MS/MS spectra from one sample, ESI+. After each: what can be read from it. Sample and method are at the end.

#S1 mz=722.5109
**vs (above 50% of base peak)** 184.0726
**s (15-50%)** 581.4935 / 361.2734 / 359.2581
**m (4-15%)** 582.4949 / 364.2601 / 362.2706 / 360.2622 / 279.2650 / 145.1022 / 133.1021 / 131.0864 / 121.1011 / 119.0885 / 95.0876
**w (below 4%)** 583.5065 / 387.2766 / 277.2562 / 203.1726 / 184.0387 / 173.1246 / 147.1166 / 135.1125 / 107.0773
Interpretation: Ion formula probably C41H73NO7P+. A better scan would help confirm this. Estimated probability 0.75. Eluted at 654 s.
Peaks: 121.1011 = C9H13+ | 131.0864 = C10H11+ | 133.1021 = C10H13+ | 145.1022 = C11H13+ | 359.2581 = C23H35O3+ | 361.2734 = C23H37O3+ | 362.2706 = C22H36NO3+ | 581.4935 = C39H65O3+

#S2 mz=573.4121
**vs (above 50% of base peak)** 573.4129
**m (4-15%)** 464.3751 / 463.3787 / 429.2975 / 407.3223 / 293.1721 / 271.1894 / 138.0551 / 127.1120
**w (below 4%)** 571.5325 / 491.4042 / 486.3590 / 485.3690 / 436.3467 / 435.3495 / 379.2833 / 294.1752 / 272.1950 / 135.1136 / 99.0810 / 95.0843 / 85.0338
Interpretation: Low-mass fragments fit 138.0551 C7H8NO2+, 135.1136 C5H15N2O2+, 127.1120 C8H15O+, 99.0810 C6H11O+. Eluted at 658 s.

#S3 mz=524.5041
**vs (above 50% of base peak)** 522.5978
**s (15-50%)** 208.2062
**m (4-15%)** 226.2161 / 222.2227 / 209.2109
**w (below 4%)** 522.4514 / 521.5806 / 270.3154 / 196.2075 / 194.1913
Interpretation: Ion formula C33H66NO3+; adduct and structure open. Much of the strong signal is not assigned to this ion. Eluted at 668 s.

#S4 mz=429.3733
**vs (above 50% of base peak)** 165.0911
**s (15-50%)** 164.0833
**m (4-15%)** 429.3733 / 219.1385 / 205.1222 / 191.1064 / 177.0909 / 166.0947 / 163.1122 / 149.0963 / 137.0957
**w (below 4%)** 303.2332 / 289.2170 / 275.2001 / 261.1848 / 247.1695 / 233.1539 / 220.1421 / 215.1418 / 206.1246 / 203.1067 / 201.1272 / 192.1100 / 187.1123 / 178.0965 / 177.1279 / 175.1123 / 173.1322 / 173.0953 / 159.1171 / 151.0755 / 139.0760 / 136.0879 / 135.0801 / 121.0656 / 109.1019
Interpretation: Likely formula C29H48O2 ([M+H]+, ion C29H49O2+). Estimated probability 0.74. Eluted at 669 s.
Possible structures for C29H48O2 [M+H]+ (probability): 0.30 C=C(C)CCCC(C)CCCC(C)CCCC1(C)CCc2c(C)c(O)c(C)c(C)c2O1 | 0.03 C=C(C)C(CCC(C)CCCC(C)C)CCC1(C)CCc2c(C)c(O)c(C)c(C)c2O1 | 0.67 something else
Peaks: 137.0957 = C9H13O+ | 149.0963 = C10H13O+ | 163.1122 = C11H15O+ | 164.0833 = C10H12O2+• | 165.0911 = C10H13O2+ | 177.0909 = C11H13O2+ | 191.1064 = C12H15O2+ | 205.1222 = C13H17O2+ | 219.1385 = C14H19O2+ | 429.3733 = C29H49O2+ (precursor)

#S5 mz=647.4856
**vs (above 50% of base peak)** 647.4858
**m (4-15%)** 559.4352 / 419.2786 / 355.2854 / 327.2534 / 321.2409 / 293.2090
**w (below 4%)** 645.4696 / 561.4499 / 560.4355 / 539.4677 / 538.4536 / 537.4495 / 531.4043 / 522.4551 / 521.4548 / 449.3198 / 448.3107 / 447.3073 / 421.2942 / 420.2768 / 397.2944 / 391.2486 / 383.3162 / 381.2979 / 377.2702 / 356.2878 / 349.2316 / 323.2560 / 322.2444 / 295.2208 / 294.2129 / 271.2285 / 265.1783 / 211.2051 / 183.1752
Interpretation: Ion formula probably C37H68NaO7+. A better scan would help confirm this. Estimated probability 0.75. Eluted at 671 s.
Peaks: 183.1752 = C12H23O+ | 211.2051 = C14H27O+ | 265.1783 = C14H26NaO3+ | 293.2090 = C16H30NaO3+ | 321.2409 = C18H34NaO3+ | 323.2560 = C18H36NaO3+ | 327.2534 = C19H35O4+ | 355.2854 = C21H39O4+ | 377.2702 = C23H37O4+ | 381.2979 = C21H42NaO4+ | 383.3162 = C23H43O4+ | 419.2786 = C23H40NaO5+ | 447.3073 = C25H44NaO5+ | 521.4548 = C31H62NaO4+ | 531.4043 = C31H56NaO5+ | 537.4495 = C31H62NaO5+ | 539.4677 = C33H63O5+ | 561.4499 = C33H62NaO5+ (loss of C4H6O2) | 647.4858 = C37H68NaO7+ (precursor)

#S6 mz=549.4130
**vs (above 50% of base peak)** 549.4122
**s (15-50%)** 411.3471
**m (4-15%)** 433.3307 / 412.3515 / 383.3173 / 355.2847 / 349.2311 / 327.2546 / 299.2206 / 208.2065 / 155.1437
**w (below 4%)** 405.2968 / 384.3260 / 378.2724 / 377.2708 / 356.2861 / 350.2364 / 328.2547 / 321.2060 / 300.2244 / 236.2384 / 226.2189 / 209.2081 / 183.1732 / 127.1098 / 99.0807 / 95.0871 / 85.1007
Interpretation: Ion formula probably C31H58NaO6+. Eluted at 672 s.
Peaks: 85.1007 = C6H13+ | 99.0807 = C6H11O+ | 155.1437 = C10H19O+ | 299.2206 = C15H32NaO4+ | 327.2546 = C19H35O4+ | 355.2847 = C21H39O4+ | 383.3173 = C23H43O4+ | 411.3471 = C25H47O4+ | 433.3307 = C25H46NaO4+ | 549.4122 = C31H58NaO6+ (precursor)

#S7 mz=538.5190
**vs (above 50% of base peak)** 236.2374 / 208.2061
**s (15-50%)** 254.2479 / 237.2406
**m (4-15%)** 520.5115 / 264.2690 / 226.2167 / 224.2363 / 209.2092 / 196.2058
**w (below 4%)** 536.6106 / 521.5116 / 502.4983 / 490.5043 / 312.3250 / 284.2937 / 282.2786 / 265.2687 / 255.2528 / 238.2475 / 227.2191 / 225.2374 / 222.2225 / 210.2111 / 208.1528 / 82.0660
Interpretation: Tentatively the lipid Cer 34:1;O2 (C34H67NO3, [M+H]+). A better scan would help confirm this. Estimated probability 0.59. Eluted at 684 s.
Peaks: 196.2058 = C13H26N+ | 208.2061 = C14H26N+ | 226.2167 = C14H28NO+ | 236.2374 = C16H30N+ | 254.2479 = C16H32NO+ | 264.2690 = C18H34N+ | 520.5115 = C34H66NO2+ (loss of H2O)

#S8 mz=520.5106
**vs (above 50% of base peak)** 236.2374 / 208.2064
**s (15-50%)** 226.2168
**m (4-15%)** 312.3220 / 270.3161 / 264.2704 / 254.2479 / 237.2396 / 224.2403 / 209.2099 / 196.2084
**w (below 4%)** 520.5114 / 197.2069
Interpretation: Probably Cer 34:1;O2, C34H67NO3, as [M+H-H2O]+. Estimated probability 0.75. Eluted at 685 s.
Peaks: 208.2064 = C14H26N+ | 226.2168 = C14H28NO+ | 236.2374 = C16H30N+ | 254.2479 = C16H32NO+ | 270.3161 = C18H40N+ | 520.5114 = C34H66NO2+ (precursor)

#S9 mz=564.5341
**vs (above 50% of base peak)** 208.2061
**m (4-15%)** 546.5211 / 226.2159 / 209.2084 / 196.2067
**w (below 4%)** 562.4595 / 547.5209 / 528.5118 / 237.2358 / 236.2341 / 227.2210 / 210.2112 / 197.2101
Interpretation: Tentatively the lipid Cer 36:2;O2 (C36H69NO3, [M+H]+). Estimated probability 0.64. Eluted at 687 s.
Peaks: 196.2067 = C13H26N+ | 208.2061 = C14H26N+

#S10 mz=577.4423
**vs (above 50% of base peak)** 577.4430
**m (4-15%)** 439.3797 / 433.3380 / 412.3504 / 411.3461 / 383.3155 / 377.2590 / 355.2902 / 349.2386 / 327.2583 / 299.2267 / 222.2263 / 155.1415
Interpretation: Ion formula C33H62NaO6+; adduct and structure open. A better scan would help confirm this. Eluted at 702 s.

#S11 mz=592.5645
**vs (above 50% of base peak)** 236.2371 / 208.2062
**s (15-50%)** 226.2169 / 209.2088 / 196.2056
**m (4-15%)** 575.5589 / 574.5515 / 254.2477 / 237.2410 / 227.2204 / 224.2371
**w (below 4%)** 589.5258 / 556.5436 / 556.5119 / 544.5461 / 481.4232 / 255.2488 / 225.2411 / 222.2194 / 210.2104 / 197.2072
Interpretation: Tentatively the lipid Cer 38:2;O2 (C38H73NO3, [M+H]+). Estimated probability 0.63. Eluted at 727 s.
Peaks: 196.2056 = C13H26N+ | 208.2062 = C14H26N+ | 224.2371 = C15H30N+ | 226.2169 = C14H28NO+ | 236.2371 = C16H30N+ | 254.2477 = C16H32NO+

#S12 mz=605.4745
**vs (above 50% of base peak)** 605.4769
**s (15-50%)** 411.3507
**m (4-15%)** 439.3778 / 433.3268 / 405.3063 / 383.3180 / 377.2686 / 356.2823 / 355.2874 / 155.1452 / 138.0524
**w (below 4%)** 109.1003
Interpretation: Ion formula C35H66NaO6+; adduct and structure open. A better scan would help confirm this. Eluted at 737 s.

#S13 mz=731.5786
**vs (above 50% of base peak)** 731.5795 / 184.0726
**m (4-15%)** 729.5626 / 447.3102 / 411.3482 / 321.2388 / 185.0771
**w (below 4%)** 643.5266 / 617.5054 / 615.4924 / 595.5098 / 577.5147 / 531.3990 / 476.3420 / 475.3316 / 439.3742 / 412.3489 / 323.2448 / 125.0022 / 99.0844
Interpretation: Ion formula probably C41H81NO7P+. The selected precursor is its M+1 isotope peak. Estimated probability 0.65. Eluted at 777 s.

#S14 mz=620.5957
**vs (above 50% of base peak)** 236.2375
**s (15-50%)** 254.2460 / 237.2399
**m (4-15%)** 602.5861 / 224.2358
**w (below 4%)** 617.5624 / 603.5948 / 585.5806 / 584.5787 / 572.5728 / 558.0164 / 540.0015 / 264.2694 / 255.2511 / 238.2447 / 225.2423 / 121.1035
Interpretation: Tentatively the lipid Cer 40:2;O2 (C40H77NO3, [M+H]+). Estimated probability 0.53. Eluted at 781 s.
Peaks: 236.2375 = C16H30N+ | 602.5861 = C40H76NO2+ (loss of H2O)

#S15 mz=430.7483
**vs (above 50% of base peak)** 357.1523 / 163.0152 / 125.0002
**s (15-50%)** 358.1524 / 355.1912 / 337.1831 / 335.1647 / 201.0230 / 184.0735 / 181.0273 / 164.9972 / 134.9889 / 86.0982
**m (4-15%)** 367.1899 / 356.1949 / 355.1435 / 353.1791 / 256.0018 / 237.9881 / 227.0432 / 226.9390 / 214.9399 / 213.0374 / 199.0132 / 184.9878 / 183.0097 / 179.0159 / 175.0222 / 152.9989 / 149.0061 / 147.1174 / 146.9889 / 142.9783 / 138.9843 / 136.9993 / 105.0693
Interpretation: Low-mass fragments fit 147.1174 C11H15+. Eluted at 798 s.

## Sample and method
Source given for the study: food metagenome
MS platform: maXis
This injection: setting: solid material, frozen; material: Lobster_cooked_NS_as_to_cooking_method; extract: ethanol-water (19:1); method: C18 reverse phase UHPLC, ESI positive, Bruker maXis impact HD
Project: GFOP - Food - Beverage - Data set 1
